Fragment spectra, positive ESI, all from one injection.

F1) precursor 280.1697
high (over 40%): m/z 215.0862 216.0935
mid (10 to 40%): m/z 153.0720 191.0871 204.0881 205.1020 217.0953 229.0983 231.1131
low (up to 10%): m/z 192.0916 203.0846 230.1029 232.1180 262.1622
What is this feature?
Tentative formulas, best first: C19H22NO+ (25% of fragment height). The first would be C19H21NO as [M+H]+. Assuming C19H22NO+: fragment formulas: 205.1020 C16H13+, 203.0846 C16H11+. Retention time: 212 s.

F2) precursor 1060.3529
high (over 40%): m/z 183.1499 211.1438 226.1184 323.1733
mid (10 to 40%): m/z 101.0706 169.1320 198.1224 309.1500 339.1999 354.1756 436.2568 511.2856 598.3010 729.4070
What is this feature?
Fragments with one fitting formula: 101.0706 C4H9N2O+. Retention time: 299 s.

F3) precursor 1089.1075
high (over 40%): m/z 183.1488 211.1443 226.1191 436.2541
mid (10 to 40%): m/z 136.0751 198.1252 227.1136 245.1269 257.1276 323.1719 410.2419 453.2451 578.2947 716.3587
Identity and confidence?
Unknown. Retention time: 300 s.

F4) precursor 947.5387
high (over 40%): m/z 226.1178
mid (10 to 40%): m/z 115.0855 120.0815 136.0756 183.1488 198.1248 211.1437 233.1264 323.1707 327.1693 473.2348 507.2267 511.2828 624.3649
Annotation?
Fragments with one fitting formula: 136.0756 C8H10NO+, 120.0815 C8H10N+. Commonly read as 136.0756 (tyrosine immonium), 120.0815 (phenylalanine immonium), though other structures fit. Retention time: 301 s.

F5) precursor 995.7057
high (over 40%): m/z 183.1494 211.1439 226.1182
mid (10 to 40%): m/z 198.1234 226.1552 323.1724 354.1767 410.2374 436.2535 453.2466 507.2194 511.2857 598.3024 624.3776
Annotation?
Unknown. Retention time: 304 s.

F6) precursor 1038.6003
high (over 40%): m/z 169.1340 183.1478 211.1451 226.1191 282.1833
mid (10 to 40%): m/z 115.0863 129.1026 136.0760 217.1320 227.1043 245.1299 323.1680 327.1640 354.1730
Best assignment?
Fragments with one fitting formula: 169.1340 C9H17N2O+, 136.0760 C8H10NO+, 129.1026 C6H13N2O+, 115.0863 C5H11N2O+. Commonly read as 136.0760 (tyrosine immonium), though other structures fit. Retention time: 305 s.

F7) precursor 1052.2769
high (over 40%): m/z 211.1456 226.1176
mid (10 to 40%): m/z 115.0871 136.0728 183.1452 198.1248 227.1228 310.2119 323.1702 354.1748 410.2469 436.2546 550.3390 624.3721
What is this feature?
Fragments with one fitting formula: 115.0871 C5H11N2O+. Retention time: 306 s.

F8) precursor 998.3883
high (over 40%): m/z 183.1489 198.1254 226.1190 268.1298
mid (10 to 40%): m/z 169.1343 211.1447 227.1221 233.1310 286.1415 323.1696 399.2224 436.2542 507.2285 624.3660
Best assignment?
Fragments with one fitting formula: 169.1343 C9H17N2O+. Retention time: 315 s.

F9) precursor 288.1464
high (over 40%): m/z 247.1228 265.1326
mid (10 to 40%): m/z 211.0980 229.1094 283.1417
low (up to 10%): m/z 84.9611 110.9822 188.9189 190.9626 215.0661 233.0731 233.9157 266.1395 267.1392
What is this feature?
No annotation. Retention time: 370 s.

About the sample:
Organism or sample type: Homo sapiens
Instrument: maXis
Study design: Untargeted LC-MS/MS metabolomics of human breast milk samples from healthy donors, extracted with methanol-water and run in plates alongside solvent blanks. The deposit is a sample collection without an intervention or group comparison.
Material: breast milk
Method: positive ESI, C18 RP-UPLC, maXis Impact, 10 uL injection
Clinical group: healthy
Extract: methanol-water (4:1)
Tags: breast milk, GNPS, SEED CMI
